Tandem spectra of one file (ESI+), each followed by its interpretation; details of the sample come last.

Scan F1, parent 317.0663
317.067 100 C16H13O7+ precursor
302.043 35 C15H10O7+•
ID: Tentative composition C16H13O7+. This scan alone may not settle the call. Estimated probability 0.86. tR 406 s.

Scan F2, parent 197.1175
197.118 100 C11H17O3+ precursor
179.107 66 C11H15O2+
135.118 26 C10H15+
107.086 9 C8H11+
161.098 9
133.102 6 C10H13+
99.882 4
137.060 3 C8H9O2+
123.130 3
173.920 3
86.062 2
124.110 2
ID: [M+H]+ of C11H16O3, probably Loliolide, CC1(C)CC(O)CC2(C)OC(=O)C=C12. Estimated probability 0.80. tR 316 s.
Chance of each structure for C11H16O3 [M+H]+: 0.80 Loliolide, CC1(C)CC(O)CC2(C)OC(=O)C=C12; 0.20 something else

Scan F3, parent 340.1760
280.155 100 C15H22NO4+
340.176 71 C17H26NO6+ precursor
88.039 45 C3H6NO2+
202.124 23 C13H16NO+
95.086 17 C7H11+
230.119 16
161.096 15 C11H13O+
262.145 15
205.123 13 C13H17O2+
248.130 12
220.134 10 C13H18NO2+
322.167 10
234.150 10
155.107 9 C9H15O2+
ID: C17H26NO6+; most likely C17H25NO6 as [M+H]+. No structure assigned. Class: Carboxylic acids and derivatives. Estimated probability 0.76. tR 294 s.

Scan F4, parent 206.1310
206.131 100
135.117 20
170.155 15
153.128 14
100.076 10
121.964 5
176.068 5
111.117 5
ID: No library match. No confident formula. Neutral losses: HCl to 170.155. Small ions: 170.155 C10H20NO+, 153.128 C10H17O+, 135.117 C10H15+, 111.117 C8H15+, 100.076 C5H10NO+. tR 517 s.

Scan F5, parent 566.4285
566.429 100 C30H56N5O5+ precursor
548.418 69 C30H54N5O4+
435.334 27
322.250 22 C18H32N3O2+
209.165 13 C12H21N2O+
228.160 12 C12H22NO3+
453.345 11 C24H45N4O4+
114.092 10 C6H12NO+
341.244 9 C18H33N2O4+
339.277 8 C18H35N4O2+
226.192 6 C12H24N3O+
452.361 5
340.259 4 C18H34N3O3+
227.176 2
ID: Tentatively O=C1CCCCCNC(=O)CCCCCNC(=O)CCCCCNC(=O)CCCCCNC(=O)CCCCCN1 (C30H55N5O5, [M+H]+). Estimated probability 0.57. tR 293 s.
Chance of each structure for C30H55N5O5 [M+H]+: 0.57 O=C1CCCCCNC(=O)CCCCCNC(=O)CCCCCNC(=O)CCCCCNC(=O)CCCCCN1; 0.43 something else

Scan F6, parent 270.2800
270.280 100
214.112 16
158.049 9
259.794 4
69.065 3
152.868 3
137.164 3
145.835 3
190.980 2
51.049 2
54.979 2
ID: Tentative composition C17H36NO+. This scan alone may not settle the call. tR 564 s.

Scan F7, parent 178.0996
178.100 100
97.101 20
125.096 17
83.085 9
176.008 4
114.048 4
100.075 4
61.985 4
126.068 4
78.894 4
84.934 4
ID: Ion formula C8H17ClNO+; adduct and structure open. This scan alone may not settle the call. tR 459 s.

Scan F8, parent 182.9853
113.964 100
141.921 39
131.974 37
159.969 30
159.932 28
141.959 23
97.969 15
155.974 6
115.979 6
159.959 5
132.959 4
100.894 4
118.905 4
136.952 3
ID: Likely inorganic or metal-containing ion. Estimated probability 0.65. tR 886 s.

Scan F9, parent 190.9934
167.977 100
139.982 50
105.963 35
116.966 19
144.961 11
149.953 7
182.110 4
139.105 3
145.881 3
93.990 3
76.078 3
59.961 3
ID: Likely inorganic or metal-containing ion. Estimated probability 0.80. tR 915 s.

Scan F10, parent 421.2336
421.233 100 C18H39NaO7P+ precursor
321.144 93 C12H27NaO6P+
146.982 60 C2H5NaO4P+
221.056 23
203.044 14 C6H13NaO4P+
393.248 8
129.020 7
201.235 7
73.094 7
355.290 7
114.071 7
146.863 7
216.816 6
191.920 6
ID: Tentatively Tri(butoxyethyl)phosphate, CCCCOCCOP(=O)(OCCOCCCC)OCCOCCCC (C18H39O7P, [M+Na]+). This ion alone may not settle the call. Estimated probability 0.57. tR 634 s.

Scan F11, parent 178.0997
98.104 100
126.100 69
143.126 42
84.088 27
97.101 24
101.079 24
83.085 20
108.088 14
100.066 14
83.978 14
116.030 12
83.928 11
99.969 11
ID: Ion formula C8H17ClNO+; adduct and structure open. This scan alone may not settle the call. Some main peaks are unassigned, so the spectrum may be mixed. tR 410 s.

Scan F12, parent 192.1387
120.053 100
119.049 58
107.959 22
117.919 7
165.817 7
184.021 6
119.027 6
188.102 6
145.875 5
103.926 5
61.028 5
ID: Ion formula C12H18NO+; adduct and structure open. Some main peaks are unassigned, so the spectrum may be mixed. tR 479 s.

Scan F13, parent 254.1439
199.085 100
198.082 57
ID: [M+H]+ of C11H19N5S: Irgarol, CSc1nc(NC2CC2)nc(NC(C)(C)C)n1. Some main peaks are unassigned, so the spectrum may be mixed. tR 473 s.

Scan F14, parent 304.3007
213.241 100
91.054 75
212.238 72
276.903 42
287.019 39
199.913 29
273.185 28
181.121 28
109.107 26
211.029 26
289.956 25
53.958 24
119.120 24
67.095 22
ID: Ion formula C21H38N+; adduct and structure open. Some main peaks are unassigned, so the spectrum may be mixed. tR 636 s.

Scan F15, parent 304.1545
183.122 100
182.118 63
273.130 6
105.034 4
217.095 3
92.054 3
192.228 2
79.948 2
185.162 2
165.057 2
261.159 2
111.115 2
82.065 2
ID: Tentatively Cocaine, COC(=O)C1C(OC(=O)c2ccccc2)CC2CCC1N2C (C17H21NO4, [M+H]+). Some main peaks are unassigned, so the spectrum may be mixed. tR 317 s.

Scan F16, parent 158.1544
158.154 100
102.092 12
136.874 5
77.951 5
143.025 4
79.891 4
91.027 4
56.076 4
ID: Ion formula C9H20NO+; adduct and structure open. This scan alone may not settle the call. tR 611 s.

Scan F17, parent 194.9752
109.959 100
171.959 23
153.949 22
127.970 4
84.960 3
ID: Likely inorganic or metal-containing ion. Estimated probability 0.80. tR 882 s.

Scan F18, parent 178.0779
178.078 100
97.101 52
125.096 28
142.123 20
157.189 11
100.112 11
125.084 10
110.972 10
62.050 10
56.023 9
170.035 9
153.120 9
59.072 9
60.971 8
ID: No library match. No confident formula. Small ions: 100.112 C6H14N+. tR 422 s.

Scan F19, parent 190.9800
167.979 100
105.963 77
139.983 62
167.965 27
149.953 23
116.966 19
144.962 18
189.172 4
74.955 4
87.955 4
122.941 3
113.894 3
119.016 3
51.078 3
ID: Likely inorganic or metal-containing ion. Estimated probability 0.80. tR 903 s.

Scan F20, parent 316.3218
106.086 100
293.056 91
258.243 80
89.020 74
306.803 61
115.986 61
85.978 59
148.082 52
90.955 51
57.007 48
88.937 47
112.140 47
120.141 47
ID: Tentative composition C19H42NO2+. This scan alone may not settle the call. Some main peaks are unassigned, so the spectrum may be mixed. tR 592 s.

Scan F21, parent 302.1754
135.081 100 C9H11O+
302.177 39 C18H24NO3+ precursor
267.139 22 C18H19O2+
87.022 5
227.897 4
175.012 4
54.045 4
52.956 3
57.033 3
68.910 3
ID: Tentative composition C18H24NO3+. Estimated probability 0.83. tR 365 s.

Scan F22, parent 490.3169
490.318 100 C28H44NO6+ precursor
110.097 76 C7H12N+
472.307 62 C28H42NO5+
416.322 15
462.331 8
401.042 5
459.525 5
408.215 5
408.260 5
244.096 5 C14H14NO3+
65.046 5
276.926 5
317.302 5
232.880 4
ID: Ion formula C28H44NO6+; adduct and structure open. This scan alone may not settle the call. Estimated probability 0.95. tR 427 s.

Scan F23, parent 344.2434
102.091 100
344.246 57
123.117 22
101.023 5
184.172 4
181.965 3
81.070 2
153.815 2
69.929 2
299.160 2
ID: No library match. Candidate ion formulas, none certain: C18H34NO5+, score 0.71. The first would be C18H33NO5 as [M+H]+. Under C18H34NO5+: peaks explained: 123.117 C9H15+, 102.091 C5H12NO+, 101.023 C4H5O3+. tR 309 s.

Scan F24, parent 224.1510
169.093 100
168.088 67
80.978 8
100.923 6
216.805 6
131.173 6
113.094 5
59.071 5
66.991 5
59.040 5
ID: Ion formula C10H18N5O+; adduct and structure open. This scan alone may not settle the call. Some main peaks are unassigned, so the spectrum may be mixed. tR 278 s.

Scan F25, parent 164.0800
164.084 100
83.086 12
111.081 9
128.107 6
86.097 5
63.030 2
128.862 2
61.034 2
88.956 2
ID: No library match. No confident formula. Small ions: 111.081 C7H11O+. tR 346 s.

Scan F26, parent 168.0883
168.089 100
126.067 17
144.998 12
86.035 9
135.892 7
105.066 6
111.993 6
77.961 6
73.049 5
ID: Tentative composition C6H10N5O+. This scan alone may not settle the call. tR 278 s.

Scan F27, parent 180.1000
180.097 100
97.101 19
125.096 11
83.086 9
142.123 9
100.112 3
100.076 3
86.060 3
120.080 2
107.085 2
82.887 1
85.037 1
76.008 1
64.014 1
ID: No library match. No confident formula. Small ions: 125.096 C8H13O+, 120.080 C8H10N+, 100.112 C6H14N+, 100.076 C5H10NO+, 97.101 C7H13+, 86.060 C4H8NO+, 83.086 C6H11+. tR 409 s.

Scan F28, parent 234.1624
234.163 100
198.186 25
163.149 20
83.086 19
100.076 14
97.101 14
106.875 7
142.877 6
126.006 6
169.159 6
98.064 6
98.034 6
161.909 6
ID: Tentative composition C12H25ClNO+. This scan alone may not settle the call. tR 584 s.

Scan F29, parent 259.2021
86.097 100 C5H12N+
146.118 39 C7H16NO2+
115.046 5
93.950 5
115.961 5
221.166 5
86.071 4
79.106 4
89.957 4
ID: C13H27N2O3+; most likely C13H26N2O3 as [M+H]+. No structure assigned. Class: Carboxylic acids and derivatives. Estimated probability 0.83. tR 306 s.
Chance of each structure for C13H26N2O3 [M+H]+: 0.25 Leu-leu-ome, COC(=O)C(CC(C)C)NC(=O)C(N)CC(C)C; 0.03 CCC(C)C(NC(=O)C(N)CC(C)C)C(=O)OC (in silico); 0.03 methyl 2-(3-isopentylureido)-3-methylpentanoate, CCC(C)C(NC(=O)NCCC(C)C)C(=O)OC; 0.69 something else

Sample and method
Source given for the study: environmental samples
Preparation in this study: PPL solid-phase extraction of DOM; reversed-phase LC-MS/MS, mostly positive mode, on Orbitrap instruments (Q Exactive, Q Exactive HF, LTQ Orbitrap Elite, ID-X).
Run details: material: algae extract 5% in marine DOM; method: laboratory 4; extract: PPL solid-phase extraction
Data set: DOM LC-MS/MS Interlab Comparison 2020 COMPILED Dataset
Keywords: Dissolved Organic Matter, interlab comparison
